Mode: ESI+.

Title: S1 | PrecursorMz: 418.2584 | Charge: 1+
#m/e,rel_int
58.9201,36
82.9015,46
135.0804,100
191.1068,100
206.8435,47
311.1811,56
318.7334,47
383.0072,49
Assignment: The ion is C24H36NO5+. A better scan would help confirm this. Some main peaks are unassigned, so the spectrum may be mixed. RT = 1.2 min

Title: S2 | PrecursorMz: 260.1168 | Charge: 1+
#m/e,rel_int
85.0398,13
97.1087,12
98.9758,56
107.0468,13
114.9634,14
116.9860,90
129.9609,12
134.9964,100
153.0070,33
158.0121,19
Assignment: Likely calcium adduct ion: CaC10H22NO4+. RT = 1.2 min

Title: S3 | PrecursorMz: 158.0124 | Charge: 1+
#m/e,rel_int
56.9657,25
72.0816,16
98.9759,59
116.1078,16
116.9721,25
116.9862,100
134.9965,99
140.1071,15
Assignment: Reads as inorganic or metal-containing ion. RT = 1.2 min

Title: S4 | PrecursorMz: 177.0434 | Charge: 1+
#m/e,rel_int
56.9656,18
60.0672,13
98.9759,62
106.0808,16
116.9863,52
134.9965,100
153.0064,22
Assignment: Likely calcium adduct ion: CaC5H13O4+. RT = 1.2 min

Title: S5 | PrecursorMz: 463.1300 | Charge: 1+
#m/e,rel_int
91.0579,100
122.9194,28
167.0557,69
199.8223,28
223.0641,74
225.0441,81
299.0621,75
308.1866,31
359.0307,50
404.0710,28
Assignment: Main product ions: 359.0307 C17H9F2N2O3S+, 91.0579 C4H11S+. Ion formula probably C23H22F3N2O3S+. Likely class: Organooxygen compounds. RT = 1.2 min

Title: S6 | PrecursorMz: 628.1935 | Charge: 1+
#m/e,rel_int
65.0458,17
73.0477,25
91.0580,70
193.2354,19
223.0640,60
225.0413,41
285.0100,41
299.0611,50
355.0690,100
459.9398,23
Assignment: Reads as siloxane background ion. RT = 1.2 min

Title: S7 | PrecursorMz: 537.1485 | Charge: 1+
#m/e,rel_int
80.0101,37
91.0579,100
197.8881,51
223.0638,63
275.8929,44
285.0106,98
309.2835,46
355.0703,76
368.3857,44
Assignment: Reads as siloxane background ion. A better scan would help confirm this. RT = 1.2 min

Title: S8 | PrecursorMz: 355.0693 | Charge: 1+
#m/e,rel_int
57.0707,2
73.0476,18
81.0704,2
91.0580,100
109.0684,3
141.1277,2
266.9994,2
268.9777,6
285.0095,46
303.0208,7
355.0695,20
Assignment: Reads as siloxane background ion. RT = 1.2 min

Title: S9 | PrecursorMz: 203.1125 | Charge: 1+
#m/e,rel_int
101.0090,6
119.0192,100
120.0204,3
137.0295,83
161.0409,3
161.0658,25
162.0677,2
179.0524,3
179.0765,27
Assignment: Likely magnesium adduct ion: MgC8H19O4+. RT = 1.2 min

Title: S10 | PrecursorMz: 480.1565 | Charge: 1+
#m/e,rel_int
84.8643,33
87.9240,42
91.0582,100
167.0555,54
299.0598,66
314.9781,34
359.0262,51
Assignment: Reads as siloxane background ion. RT = 1.3 min

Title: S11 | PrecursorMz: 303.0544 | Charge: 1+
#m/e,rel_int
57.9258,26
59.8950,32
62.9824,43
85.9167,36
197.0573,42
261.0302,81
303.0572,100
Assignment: Reads as inorganic or metal-containing ion. The spectrum may be mixed. RT = 1.3 min

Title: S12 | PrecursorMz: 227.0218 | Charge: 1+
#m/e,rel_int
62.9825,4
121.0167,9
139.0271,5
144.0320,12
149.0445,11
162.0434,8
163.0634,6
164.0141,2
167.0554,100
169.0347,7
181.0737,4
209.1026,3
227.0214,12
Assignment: Reads as siloxane background ion. RT = 1.3 min

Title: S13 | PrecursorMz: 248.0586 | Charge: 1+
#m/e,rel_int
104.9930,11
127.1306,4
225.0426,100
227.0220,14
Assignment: Reads as siloxane background ion. RT = 1.3 min

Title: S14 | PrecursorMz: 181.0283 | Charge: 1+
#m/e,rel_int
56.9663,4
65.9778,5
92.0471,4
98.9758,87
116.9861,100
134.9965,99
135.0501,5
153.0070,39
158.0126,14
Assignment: Likely calcium adduct ion: CaC9H10Na+. RT = 1.3 min

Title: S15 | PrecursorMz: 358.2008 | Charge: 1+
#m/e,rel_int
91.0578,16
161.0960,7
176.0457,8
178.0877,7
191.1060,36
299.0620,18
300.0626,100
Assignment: Ion formula probably C21H28NO4+. Some main peaks are unassigned, so the spectrum may be mixed. RT = 1.3 min

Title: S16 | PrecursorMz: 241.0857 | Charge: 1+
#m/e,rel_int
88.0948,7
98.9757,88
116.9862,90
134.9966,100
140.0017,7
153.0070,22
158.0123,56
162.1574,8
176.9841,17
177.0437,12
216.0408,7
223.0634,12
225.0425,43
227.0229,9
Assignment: Likely calcium adduct ion: CaC9H17N2O3+. The spectrum may be mixed. RT = 1.3 min

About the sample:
Source: Homo sapiens
MS platform: Thermo Scientific Q Exactive Orbitrap
Study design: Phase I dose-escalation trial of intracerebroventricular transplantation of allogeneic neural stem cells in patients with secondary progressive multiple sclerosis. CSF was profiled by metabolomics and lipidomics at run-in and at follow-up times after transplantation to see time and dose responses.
Material: cerebrospinal fluid
Treatment: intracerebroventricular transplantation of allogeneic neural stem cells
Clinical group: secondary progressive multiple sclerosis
Method: lipidomics positive mode
Time: 6 months after transplantation
Data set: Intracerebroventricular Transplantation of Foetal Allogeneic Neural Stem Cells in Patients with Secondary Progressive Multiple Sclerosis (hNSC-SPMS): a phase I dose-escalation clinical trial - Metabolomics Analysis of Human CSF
